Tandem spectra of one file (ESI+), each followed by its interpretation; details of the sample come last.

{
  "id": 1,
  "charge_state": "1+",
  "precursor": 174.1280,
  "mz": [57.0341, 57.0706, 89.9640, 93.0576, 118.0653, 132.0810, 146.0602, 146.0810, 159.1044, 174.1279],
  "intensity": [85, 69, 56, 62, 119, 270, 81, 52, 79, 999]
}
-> Likely 2,2,4-Trimethyl-1,2-dihydroquinoline, CC1=CC(C)(C)Nc2ccccc21 or a close isomer (C12H15N, [M+H]+). Estimated probability 0.74. Observed at 8.1 min.
Chance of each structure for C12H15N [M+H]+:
  2,2,4-Trimethyl-1,2-dihydroquinoline, CC1=CC(C)(C)Nc2ccccc21: 0.37
  other: 0.63

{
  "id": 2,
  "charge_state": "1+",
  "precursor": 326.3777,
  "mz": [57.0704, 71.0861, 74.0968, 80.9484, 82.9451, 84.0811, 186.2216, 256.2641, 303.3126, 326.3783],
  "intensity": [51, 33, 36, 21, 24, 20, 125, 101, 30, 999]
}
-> [M]+ of C22H48N; a weak lead is Didecyl-dimethylammonium, CCCCCCCCCC[N+](C)(C)CCCCCCCCCC or something close to it. Class: Organonitrogen compounds. Estimated probability 0.60. Observed at 6.0 min.
Chance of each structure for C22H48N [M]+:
  Didecyl-dimethylammonium, CCCCCCCCCC[N+](C)(C)CCCCCCCCCC: 0.39
  other: 0.61

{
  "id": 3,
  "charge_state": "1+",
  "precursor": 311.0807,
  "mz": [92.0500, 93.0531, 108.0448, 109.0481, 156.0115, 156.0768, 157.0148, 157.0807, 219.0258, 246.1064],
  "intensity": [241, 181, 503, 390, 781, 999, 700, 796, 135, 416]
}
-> Likely Sulfadimethoxine, COc1cc(NS(=O)(=O)c2ccc(N)cc2)nc(OC)n1 (C12H14N4O4S, [M+H]+). Estimated probability 0.71. Observed at 2.7 min.
Chance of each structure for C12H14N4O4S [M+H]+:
  Sulfadimethoxine, COc1cc(NS(=O)(=O)c2ccc(N)cc2)nc(OC)n1: 0.71
  sulphamoprine, COc1cc(OC)nc(NS(=O)(=O)c2ccc(N)cc2)n1: 0.17
  Sulfadoxine, COc1ncnc(NS(=O)(=O)c2ccc(N)cc2)c1OC: 0.06
  other: 0.06

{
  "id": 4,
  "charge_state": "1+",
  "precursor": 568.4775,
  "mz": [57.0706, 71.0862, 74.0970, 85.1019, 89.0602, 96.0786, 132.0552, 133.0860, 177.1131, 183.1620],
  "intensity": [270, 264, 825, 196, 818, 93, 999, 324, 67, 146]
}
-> The ion is C30H66NO8+. Estimated probability 0.96. Observed at 5.8 min.

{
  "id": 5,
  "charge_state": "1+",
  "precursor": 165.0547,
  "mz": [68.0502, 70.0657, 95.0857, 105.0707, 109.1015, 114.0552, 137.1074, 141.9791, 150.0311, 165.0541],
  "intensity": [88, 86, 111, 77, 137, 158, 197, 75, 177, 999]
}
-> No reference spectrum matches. No formula scored well. Observed at 4.7 min.

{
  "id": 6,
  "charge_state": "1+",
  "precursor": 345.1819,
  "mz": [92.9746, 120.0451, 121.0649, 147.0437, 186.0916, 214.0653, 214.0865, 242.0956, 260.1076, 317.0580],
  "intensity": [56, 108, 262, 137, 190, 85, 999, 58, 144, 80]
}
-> Likely formula C19H24N2O4 ([M+H]+, ion C19H25N2O4+). Estimated probability 0.73. Observed at 3.8 min.

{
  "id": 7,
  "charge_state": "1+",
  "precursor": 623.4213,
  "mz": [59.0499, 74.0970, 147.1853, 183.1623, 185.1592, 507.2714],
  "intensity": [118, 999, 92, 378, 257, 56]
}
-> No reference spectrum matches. Ranked ion formulas (unconfirmed): C41H55N2O3+, score 0.37. Low-mass fragments fit 74.0970 C4H12N+. Observed at 5.4 min.

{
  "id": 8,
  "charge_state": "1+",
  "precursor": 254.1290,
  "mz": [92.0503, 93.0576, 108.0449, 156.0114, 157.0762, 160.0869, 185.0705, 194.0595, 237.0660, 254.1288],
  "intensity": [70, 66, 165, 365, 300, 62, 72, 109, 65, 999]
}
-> Likely formula C15H15N3O ([M+H]+, ion C15H16N3O+). Estimated probability 0.97. Observed at 3.0 min.
Chance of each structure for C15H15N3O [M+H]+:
  CC(C)c1nc(O)c(C=C2C=Nc3ccccc32)[nH]1: 0.44
  other: 0.56

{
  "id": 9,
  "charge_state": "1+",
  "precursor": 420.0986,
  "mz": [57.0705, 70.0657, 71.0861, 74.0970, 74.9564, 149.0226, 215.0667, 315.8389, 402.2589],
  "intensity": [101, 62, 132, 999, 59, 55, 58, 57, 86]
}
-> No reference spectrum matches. No formula scored well. Low-mass fragments fit 74.0970 C4H12N+, 71.0861 C5H11+, 70.0657 C4H8N+, 57.0705 C4H9+. Observed at 4.6 min.

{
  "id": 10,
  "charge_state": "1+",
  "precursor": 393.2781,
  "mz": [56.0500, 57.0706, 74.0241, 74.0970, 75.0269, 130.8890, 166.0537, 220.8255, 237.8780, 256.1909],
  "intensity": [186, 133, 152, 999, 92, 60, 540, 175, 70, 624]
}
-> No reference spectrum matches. Ranked ion formulas (unconfirmed): C19H41N2O4S+, score 0.76. The first would be C19H40N2O4S as [M+H]+. Low-mass fragments fit 74.0970 C4H12N+, 74.0241 C2H4NO2+, 56.0500 C3H6N+. Observed at 3.6 min.

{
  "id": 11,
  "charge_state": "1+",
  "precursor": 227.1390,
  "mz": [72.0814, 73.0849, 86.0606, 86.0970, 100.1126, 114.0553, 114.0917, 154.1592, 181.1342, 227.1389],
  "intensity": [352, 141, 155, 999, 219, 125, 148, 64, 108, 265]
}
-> Likely formula C11H18N2O3 ([M+H]+, ion C11H19N2O3+). Estimated probability 0.80. Observed at 4.0 min.
Chance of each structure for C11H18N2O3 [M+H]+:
  cyclo(L-Leu-L-4-Hyp), CC(C)CC1NC(=O)C2CC(O)CN2C1=O: 0.15
  CC(C)CC1NC(=O)C2C(O)CCN2C1=O: 0.11
  CCC(C)C1NC(=O)C2CC(O)CN2C1=O: 0.06
  CCC(C)C1NC(=O)C2C(O)CCN2C1=O: 0.04
  CC(C)CC1N=C(O)C2CCC(O)N2C1=O: 0.03
  other: 0.61

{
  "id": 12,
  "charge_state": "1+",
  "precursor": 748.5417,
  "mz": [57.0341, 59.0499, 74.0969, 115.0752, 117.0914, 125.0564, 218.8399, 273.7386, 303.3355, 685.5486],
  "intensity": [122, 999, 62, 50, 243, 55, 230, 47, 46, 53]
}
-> Likely formula C36H74O14 ([M+NH4]+, ion C36H78NO14+). This scan alone may not settle the call. Estimated probability 0.80. Observed at 4.1 min.

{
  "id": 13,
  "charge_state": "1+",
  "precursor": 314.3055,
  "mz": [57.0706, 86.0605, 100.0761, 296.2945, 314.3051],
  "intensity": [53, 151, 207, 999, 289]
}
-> Likely formula C19H39NO2 ([M+H]+, ion C19H40NO2+). Estimated probability 0.88. Observed at 5.0 min.

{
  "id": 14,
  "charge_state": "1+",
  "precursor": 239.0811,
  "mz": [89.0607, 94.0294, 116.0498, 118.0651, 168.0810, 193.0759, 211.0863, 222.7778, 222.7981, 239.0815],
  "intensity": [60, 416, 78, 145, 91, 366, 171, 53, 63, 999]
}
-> Likely formula C14H10N2O2 ([M+H]+, ion C14H11N2O2+). Estimated probability 0.85. Observed at 4.0 min.

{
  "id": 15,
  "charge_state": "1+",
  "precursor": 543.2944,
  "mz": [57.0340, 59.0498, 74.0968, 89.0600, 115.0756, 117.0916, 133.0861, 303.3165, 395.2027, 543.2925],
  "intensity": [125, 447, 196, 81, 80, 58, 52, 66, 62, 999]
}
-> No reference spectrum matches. No formula scored well. Low-mass fragments fit 133.0861 C6H13O3+, 117.0916 C6H13O2+, 115.0756 C6H11O2+, 89.0600 C4H9O2+, 74.0968 C4H12N+, 57.0340 C3H5O+. Observed at 5.4 min.

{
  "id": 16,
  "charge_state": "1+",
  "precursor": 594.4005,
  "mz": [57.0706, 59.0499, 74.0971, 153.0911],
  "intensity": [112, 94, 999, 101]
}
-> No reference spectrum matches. Ranked ion formulas (unconfirmed): C33H56NO8+, score 0.56. Low-mass fragments fit 74.0971 C4H12N+. Observed at 5.4 min.

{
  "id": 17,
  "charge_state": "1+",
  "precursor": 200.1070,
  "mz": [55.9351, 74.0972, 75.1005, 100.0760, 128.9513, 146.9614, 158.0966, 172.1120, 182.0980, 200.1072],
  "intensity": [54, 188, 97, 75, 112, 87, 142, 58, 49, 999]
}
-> The ion is C13H14NO+. Observed at 4.0 min.

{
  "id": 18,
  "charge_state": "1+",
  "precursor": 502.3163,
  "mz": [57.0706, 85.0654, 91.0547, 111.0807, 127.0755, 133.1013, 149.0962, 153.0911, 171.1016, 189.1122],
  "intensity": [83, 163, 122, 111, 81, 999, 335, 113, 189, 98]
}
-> Likely CCCc1ccc(C2OC(C(O)CO)C3OC(c4ccc(CCC)cc4)OC(CCC)C3O2)cc1 (C29H40O6, [M+NH4]+). Estimated probability 0.81. Observed at 5.4 min.
Chance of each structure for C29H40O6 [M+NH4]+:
  CCCc1ccc(C2OC(C(O)CO)C3OC(c4ccc(CCC)cc4)OC(CCC)C3O2)cc1: 0.81
  other: 0.19

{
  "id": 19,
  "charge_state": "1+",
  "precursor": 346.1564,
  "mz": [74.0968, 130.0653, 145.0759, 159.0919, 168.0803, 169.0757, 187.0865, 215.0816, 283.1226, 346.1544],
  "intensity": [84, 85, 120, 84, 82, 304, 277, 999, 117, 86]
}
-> [M+H]+ of C21H19N3O2; best candidate, uncertain: O=C(O)C1Cc2c([nH]c3ccccc23)C(Cc2c[nH]c3ccccc23)N1. Class: Harmala alkaloids. Estimated probability 0.63. Observed at 2.7 min.
Chance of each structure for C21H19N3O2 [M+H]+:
  O=C(O)C1Cc2c([nH]c3ccccc23)C(Cc2c[nH]c3ccccc23)N1: 0.63
  O=C(O)C1Cc2c([nH]c3ccccc23)C(Cc2cc3ccccc3[nH]2)N1: 0.04
  other: 0.33

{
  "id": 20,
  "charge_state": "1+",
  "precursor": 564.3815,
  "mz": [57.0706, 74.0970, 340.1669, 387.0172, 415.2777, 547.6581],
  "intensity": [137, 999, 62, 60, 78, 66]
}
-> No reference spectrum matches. Ranked ion formulas (unconfirmed): C32H55NO5P+, score 0.14. Low-mass fragments fit 74.0970 C4H12N+. Observed at 6.2 min.

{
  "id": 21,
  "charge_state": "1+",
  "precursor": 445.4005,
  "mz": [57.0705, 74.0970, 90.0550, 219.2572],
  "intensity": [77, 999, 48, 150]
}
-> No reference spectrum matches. Ranked ion formulas (unconfirmed): C25H53N2O4+, score 0.56. Low-mass fragments fit 74.0970 C4H12N+. Observed at 5.1 min.

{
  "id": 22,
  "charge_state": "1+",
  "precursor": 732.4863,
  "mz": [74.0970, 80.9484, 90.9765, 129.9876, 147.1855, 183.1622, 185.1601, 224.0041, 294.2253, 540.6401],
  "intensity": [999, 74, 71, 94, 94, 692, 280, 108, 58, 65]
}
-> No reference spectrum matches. No formula scored well. Low-mass fragments fit 74.0970 C4H12N+. Observed at 6.1 min.

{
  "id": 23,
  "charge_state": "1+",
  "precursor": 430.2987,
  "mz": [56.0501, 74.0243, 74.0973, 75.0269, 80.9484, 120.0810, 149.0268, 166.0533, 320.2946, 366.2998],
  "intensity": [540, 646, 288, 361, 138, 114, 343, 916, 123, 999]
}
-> Likely formula C23H43NO4S ([M+H]+, ion C23H44NO4S+). Estimated probability 0.96. Observed at 5.3 min.

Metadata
Sample origin: Bacillus subtilis
Run details: treatment: sulfadimethoxine
Project: ChemProp2-Xenobiotic Metabolism
